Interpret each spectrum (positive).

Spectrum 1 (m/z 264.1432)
m/z 248.0550 <0.12>; 247.1361 <0.07>; 246.1335 <0.42> <C11H20NO5+ (H2O lost)>; 230.0448 <0.10>; 229.1254 <0.06>; 228.1229 <0.35> <C11H18NO4+ (2 H2O lost)>; 220.0611 <0.07>; 218.1387 <0.13> <C10H20NO4+ (CH2O2 lost)>; 202.0506 <0.09>; 201.1339 <0.06>; 200.1284 <0.50> <C10H18NO3+ (CH2O2 + H2O lost)>; 182.1179 <0.10> <C10H16NO2+ (CH6O4 lost)>; 177.0071 <0.05>; 175.1187 <0.04>; 162.9918 <0.05>; 158.9965 <0.07>; 144.9828 <0.03>; 144.0479 <0.24>; 131.0581 <0.07>; 130.0500 <0.03>; 129.1024 <0.05>; 123.0749 <0.04>; 122.0714 <1.00>; 116.9861 <0.04>; 116.0707 <0.10> <C5H10NO2+>; 114.0550 <0.04>; 110.0714 <0.06>; 98.9753 <0.06>; 88.0394 <0.06> <C3H6NO2+>; 86.0965 <0.48> <C5H12N+>; 84.0810 <0.09> <C5H10N+>; 84.0444 <0.09> <C4H6NO+>; 74.0603 <0.04> <C3H8NO+>; 72.0810 <0.10> <C4H10N+>; 70.0654 <0.23> <C4H8N+>; 69.0703 <0.04>
-> Ion formula probably C11H22NO6+. Confidence 0.89. Elutes at 44 s.

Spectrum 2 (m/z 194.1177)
m/z 194.1179 <1.00> <precursor>; 190.9658 <0.07>; 188.9276 <0.05>; 175.1192 <0.25>; 172.9951 <0.09>; 172.9526 <0.21>; 170.9758 <0.08>; 156.0790 <0.06>; 149.0617 <0.06>; 147.1148 <0.09>; 144.9995 <0.06>; 144.1040 <0.06>; 137.0621 <0.05>; 136.0760 <0.19> <C8H10NO+ (C3H6O lost)>; 136.0498 <0.06>; 135.0443 <0.59> <C8H7O2+ (C3H9N lost)>; 130.0882 <0.14>; 130.0517 <0.06>; 129.1025 <0.17>; 126.0236 <0.05>; 125.0726 <0.09>; 120.0810 <0.14> <C8H10N+ (C3H6O2 lost)>; 120.0447 <0.09> <C7H6NO+ (C4H10O lost)>; 110.0727 <0.19>; 109.9599 <0.06>; 107.0503 <0.08> <C7H7O+ (C4H9NO lost)>; 86.0965 <0.51> <C5H12N+>; 84.0809 <0.42> <C5H10N+>; 84.0446 <0.17> <C4H6NO+>; 74.0609 <0.06> <C3H8NO+>; 72.0810 <0.54> <C4H10N+>; 70.0654 <0.29> <C4H8N+>; 69.0701 <0.11> <C5H9+>; 60.0453 <0.06> <C2H6NO+>; 58.0656 <0.17> <C3H8N+>; 55.0551 <0.08> <C4H7+>
-> C11H16NO2+; most likely C11H15NO2 as [M+H]+. No structure assigned. Confidence 0.86. Elutes at 49 s.

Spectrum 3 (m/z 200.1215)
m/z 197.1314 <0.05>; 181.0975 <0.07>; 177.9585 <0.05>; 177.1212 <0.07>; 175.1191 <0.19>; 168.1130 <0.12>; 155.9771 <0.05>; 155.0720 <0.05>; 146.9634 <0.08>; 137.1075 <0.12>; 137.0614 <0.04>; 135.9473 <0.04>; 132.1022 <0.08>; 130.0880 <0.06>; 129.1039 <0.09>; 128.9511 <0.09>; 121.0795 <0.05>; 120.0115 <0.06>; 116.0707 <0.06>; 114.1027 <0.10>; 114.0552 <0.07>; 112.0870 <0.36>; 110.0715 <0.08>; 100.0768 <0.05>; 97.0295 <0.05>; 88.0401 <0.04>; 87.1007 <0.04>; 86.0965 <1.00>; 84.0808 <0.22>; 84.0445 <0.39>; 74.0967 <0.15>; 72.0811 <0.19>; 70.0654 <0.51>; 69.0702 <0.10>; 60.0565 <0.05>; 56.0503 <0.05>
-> By mass alone: 137.1075 C8H13N2+, 86.0965 C5H12N+, 84.0808 C5H10N+, 74.0967 C4H12N+, 72.0811 C4H10N+, 70.0654 C4H8N+, 69.0702 C5H9+. Often a marker: 86.0965 (leucine or isoleucine immonium), 84.0808 (lysine or pipecolate immonium), 70.0654 (proline immonium); isomers are possible. Elutes at 46 s.

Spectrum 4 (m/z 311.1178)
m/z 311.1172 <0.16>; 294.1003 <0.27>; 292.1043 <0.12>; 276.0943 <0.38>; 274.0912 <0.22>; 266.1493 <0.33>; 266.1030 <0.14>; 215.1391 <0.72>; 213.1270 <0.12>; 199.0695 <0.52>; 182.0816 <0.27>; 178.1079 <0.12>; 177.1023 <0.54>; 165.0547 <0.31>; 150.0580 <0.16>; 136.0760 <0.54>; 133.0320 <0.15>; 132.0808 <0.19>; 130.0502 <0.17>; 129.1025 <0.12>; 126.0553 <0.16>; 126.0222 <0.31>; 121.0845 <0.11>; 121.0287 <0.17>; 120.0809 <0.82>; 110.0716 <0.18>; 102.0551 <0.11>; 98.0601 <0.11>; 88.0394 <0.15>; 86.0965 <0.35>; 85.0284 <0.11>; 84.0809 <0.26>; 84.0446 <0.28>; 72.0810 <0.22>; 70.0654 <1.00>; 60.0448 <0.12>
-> Ion formula probably C11H20NO9+. The selected precursor is its M+1 isotope peak. Confidence 0.75. Elutes at 44 s.

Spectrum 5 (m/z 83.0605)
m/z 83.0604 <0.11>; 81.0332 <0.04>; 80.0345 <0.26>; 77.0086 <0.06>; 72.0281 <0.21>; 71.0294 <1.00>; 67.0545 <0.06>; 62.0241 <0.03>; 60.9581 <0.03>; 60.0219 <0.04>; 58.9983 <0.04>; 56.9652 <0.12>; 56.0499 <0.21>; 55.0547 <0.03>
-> Composition C4H7N2+; not identified further. May be an in-source fragment. Much of the strong signal is not assigned to this ion. Elutes at 52 s.

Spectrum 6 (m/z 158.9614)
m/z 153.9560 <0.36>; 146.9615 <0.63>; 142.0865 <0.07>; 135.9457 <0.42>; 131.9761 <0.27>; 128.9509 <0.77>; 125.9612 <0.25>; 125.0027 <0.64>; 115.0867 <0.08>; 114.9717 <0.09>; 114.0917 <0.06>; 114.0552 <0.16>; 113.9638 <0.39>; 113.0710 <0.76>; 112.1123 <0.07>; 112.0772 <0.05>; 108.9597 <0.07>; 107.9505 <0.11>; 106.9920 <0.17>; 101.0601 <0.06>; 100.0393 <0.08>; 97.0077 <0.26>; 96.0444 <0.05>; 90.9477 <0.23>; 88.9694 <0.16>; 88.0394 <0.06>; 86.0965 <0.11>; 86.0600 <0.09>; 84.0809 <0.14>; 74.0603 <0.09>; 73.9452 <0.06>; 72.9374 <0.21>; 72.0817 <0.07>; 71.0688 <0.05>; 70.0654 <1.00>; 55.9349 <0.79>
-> Reads as iron adduct ion (FeC3H5NO3+). Confidence 0.97. Elutes at 48 s.

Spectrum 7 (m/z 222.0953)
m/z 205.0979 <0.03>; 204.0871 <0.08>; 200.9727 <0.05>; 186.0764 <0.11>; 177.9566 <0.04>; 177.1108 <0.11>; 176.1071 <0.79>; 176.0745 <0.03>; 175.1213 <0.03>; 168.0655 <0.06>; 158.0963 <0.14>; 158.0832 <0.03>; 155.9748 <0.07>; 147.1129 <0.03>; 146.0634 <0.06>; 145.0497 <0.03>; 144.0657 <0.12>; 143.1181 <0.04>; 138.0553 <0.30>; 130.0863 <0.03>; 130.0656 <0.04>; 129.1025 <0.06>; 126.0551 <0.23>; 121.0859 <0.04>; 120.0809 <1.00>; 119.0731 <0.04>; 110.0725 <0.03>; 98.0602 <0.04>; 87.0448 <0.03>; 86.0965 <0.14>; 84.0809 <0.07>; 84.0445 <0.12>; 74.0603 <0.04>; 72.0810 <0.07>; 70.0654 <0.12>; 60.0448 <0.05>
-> Ion formula probably C8H16NO6+. A better scan would help confirm this. Elutes at 48 s.

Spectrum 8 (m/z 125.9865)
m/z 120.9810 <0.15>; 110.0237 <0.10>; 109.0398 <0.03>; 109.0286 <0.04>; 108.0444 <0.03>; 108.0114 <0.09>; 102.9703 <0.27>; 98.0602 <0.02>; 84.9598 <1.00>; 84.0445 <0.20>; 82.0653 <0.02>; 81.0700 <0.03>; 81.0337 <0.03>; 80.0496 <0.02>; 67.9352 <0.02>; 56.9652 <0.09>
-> Reads as calcium adduct ion (CaC3H4NO2+). Confidence 0.65. Elutes at 49 s.

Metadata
Species: Mus musculus
MS platform: Q-Exactive
Preparation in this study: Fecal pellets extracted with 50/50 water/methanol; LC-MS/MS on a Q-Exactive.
Medium: high-fat diet
Extract: 50/50 water/methanol
Setting: On counter
Time: collection 13
Treatment: room air control
Genotype: LDLR knockout
Material: feces
Cage: 4
Latitude and longitude as deposited: 32.84 N, 117.26 W
Dose: 8 weeks
Dataset: Mouse Fecal Metabolites
